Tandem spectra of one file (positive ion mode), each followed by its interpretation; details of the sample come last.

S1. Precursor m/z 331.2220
331.2185: 6 <precursor> | 313.1183: 4 | 187.1450: 7 |
173.1346: 10 | 172.1325: 100 <C9H18NO2+> | 170.1171: 4 <C9H16NO2+> |
155.1255: 7 | 154.1219: 50 <C9H16NO+> | 132.1009: 7 <C6H14NO2+> |
101.0602: 6 <C5H9O2+>
-> Ion C16H31N2O5+, likely [M+H]+ of C16H30N2O5; structure open. This scan alone may not settle the call. Estimated probability 0.71. Elutes at 174 s.

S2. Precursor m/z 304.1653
287.1022: 23 | 284.0727: 11 | 188.0694: 23 <C11H10NO2+> |
170.0599: 15 <C11H8NO+> | 160.0928: 10 | 159.0906: 100 <C10H11N2+> |
146.0593: 22 <C9H8NO+> | 144.0797: 36 <C10H10N+> | 132.0801: 44 <C9H10N+> |
130.0639: 20 <C9H8N+>
-> [M+H]+ of C16H21N3O3; a weak lead is tryptophylvaline, CC(C)C(NC(=O)C(N)Cc1c[nH]c2ccccc12)C(=O)O or something close to it. Class: Carboxylic acids and derivatives. Estimated probability 0.69. Elutes at 174 s.
Possible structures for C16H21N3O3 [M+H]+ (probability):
  tryptophylvaline, CC(C)C(NC(=O)C(N)Cc1c[nH]c2ccccc12)C(=O)O: 0.69
  something else: 0.31

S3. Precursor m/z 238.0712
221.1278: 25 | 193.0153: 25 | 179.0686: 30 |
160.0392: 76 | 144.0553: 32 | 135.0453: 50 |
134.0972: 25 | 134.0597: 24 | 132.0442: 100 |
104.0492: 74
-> Tentative composition C11H12NO5+. Elutes at 175 s.

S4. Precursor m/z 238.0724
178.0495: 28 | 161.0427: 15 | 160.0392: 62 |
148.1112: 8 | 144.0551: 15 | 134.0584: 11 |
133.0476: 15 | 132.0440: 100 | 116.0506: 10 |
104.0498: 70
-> Formula candidates: C11H13ClN3O+ 0.09. By mass alone: 104.0498 C7H6N+. Elutes at 177 s.

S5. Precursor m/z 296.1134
238.0708: 5 <C11H12NO5+ (C3H6O lost)> | 196.0604: 10 <C9H10NO4+> | 178.0500: 40 <C9H8NO3+> |
161.0424: 10 | 160.0402: 100 | 144.0553: 7 |
134.0599: 18 <C8H8NO+> | 132.0448: 40 <C8H6NO+> | 116.0491: 4 <C8H6N+> |
104.0496: 14 <C7H6N+>
-> Ion C14H18NO6+, likely [M+H]+ of C14H17NO6; structure open. Estimated probability 0.90. Elutes at 177 s.

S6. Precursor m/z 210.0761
210.0741: 5 <precursor> | 193.0690: 7 | 192.0649: 37 <C10H10NO3+ (H2O lost)> |
164.0698: 5 <C9H10NO2+ (CH2O2 lost)> | 137.0422: 9 | 136.0390: 100 <C7H6NO2+ (C3H6O2 lost)> |
110.0584: 5 | 109.0476: 4 | 108.0440: 54 <C6H6NO+>
-> [M+H]+ of C10H11NO4, probably 2-hydroxy-5-(propanoylamino)benzoic acid, CCC(=O)Nc1ccc(O)c(C(=O)O)c1. Class: Benzene and substituted derivatives. Estimated probability 0.79. Elutes at 182 s.
Possible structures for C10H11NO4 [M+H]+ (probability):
  2-hydroxy-5-(propanoylamino)benzoic acid, CCC(=O)Nc1ccc(O)c(C(=O)O)c1: 0.79
  something else: 0.21

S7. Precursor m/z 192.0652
150.1239: 12 | 147.0593: 30 | 146.0595: 100 <C9H8NO+ (CH2O2 lost)> |
132.0449: 25 <C8H6NO+ (C2H4O2 lost)> | 129.0535: 17 | 128.0485: 47 <C9H6N+ (CH2O2 + H2O lost)> |
121.9735: 16 | 118.0633: 13 | 108.0445: 29 <C6H6NO+ (C4H4O2 lost)> |
107.0520: 19
-> Ion C10H10NO3+, likely [M+H]+ of C10H9NO3; structure open. Estimated probability 0.83. Elutes at 182 s.
Possible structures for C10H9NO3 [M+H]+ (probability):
  (2-oxo-2,3-dihydro-1H-indol-3-yl)acetic acid, O=C(O)CC1C(O)=Nc2ccccc21: 0.10
  something else: 0.90

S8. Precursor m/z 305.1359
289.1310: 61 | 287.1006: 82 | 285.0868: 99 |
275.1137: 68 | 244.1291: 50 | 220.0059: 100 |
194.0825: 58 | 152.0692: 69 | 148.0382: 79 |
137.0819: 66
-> Unassigned. Elutes at 185 s.

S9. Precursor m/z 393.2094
393.2094: 100 <precursor> | 300.1076: 9 <C16H16N2O4+•> | 268.0813: 2 |
246.0977: 2 <C13H14N2O3+•> | 240.0872: 9 <C11H14NO5+> | 230.1023: 4 <C10H16NO5+> |
216.0871: 18 <C9H14NO5+> | 185.1642: 2 <C10H21N2O+> | 136.0749: 2 <C8H10NO+> |
120.0814: 2
-> Ion C19H29N4O5+, likely [M+H]+ of C19H28N4O5; structure open. This scan alone may not settle the call. Estimated probability 0.71. Elutes at 188 s.

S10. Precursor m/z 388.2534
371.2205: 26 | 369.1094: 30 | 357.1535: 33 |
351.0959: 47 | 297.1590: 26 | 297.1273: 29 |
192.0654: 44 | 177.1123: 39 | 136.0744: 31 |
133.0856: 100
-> Tentative composition C16H38NO9+. Much of the strong signal is not assigned to this ion. Elutes at 190 s.

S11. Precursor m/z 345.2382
345.2380: 6 <precursor> | 325.0821: 4 | 187.1474: 24 <C14H19+> |
186.1485: 100 <C10H20NO2+> | 168.1379: 25 <C10H18NO+> | 142.1221: 3 |
112.0751: 7 <C6H10NO+> | 101.0602: 10 <C5H9O2+> | 100.0751: 5 <C5H10NO+>
-> Ion C17H33N2O5+, likely [M+H]+ of C17H32N2O5; structure open. Class: Carboxylic acids and derivatives. Estimated probability 0.77. Elutes at 194 s.

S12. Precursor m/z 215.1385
197.0798: 9 | 168.1024: 11 | 162.1123: 100 <C7H16NO3+ (C3H3N lost)> |
142.0735: 14 | 121.1006: 11 <C9H13+ (CH6N2O3 lost)> | 107.0502: 14 |
105.0325: 14 <C7H5O+> | 103.0382: 28 <C4H7O3+> | 102.0893: 9 |
93.0738: 9
-> Tentative composition C10H19N2O3+. This scan alone may not settle the call. Estimated probability 0.84. Elutes at 197 s.

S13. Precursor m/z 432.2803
415.2536: 22 <C18H39O10+ (NH3 lost)> | 376.0948: 15 | 327.0525: 26 |
215.1379: 16 | 188.0712: 13 | 187.1436: 13 |
178.0488: 16 <C9H8NO3+> | 177.1113: 47 <C8H17O4+> | 160.0383: 13 <C9H6NO2+> |
133.0859: 100 <C6H13O3+>
-> Tentatively Nonaethylene glycol, OCCOCCOCCOCCOCCOCCOCCOCCOCCO (C18H38O10, [M+NH4]+). This scan alone may not settle the call. Estimated probability 0.56. Elutes at 204 s.
Possible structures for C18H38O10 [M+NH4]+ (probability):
  Nonaethylene glycol, OCCOCCOCCOCCOCCOCCOCCOCCOCCO: 0.56
  something else: 0.44

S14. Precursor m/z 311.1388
294.0768: 18 | 248.1059: 16 <C17H14NO+ (CH5NO2 lost)> | 235.0956: 16 |
234.0906: 69 <C16H12NO+ (C2H7NO2 lost)> | 206.0963: 22 <C15H12N+> | 188.0699: 84 <C11H10NO2+> |
146.0594: 40 <C9H8NO+> | 144.0808: 23 <C10H10N+> | 130.0649: 100 <C9H8N+> |
107.0491: 60 <C7H7O+>
-> [M+H]+ of C18H18N2O3; a weak lead is O=C(O)C(Cc1c[nH]c2ccccc12)NCc1ccc(O)cc1 or something close to it. Estimated probability 0.51. Elutes at 211 s.
Possible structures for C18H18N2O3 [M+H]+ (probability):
  O=C(O)C(Cc1c[nH]c2ccccc12)NCc1ccc(O)cc1: 0.28
  O=C(O)C(Cc1c[nH]c2ccccc12)NCc1ccccc1O: 0.04
  something else: 0.68

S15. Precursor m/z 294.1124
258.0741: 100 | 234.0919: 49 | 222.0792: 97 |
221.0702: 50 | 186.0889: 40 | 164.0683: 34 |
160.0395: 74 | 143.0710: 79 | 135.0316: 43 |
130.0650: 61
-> Ion formula C18H16NO3+; adduct and structure open. Another ion of the same compound would help confirm this. Much of the strong signal is not assigned to this ion. Elutes at 211 s.

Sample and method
The study covers: Homo sapiens, Rattus norvegicus
Acquired on: maXis
Preparation in this study: Stool extracts, C18 reversed-phase UHPLC, Bruker maXis Impact QTOF, positive polarity LC-MS/MS.
Material: stool
Method: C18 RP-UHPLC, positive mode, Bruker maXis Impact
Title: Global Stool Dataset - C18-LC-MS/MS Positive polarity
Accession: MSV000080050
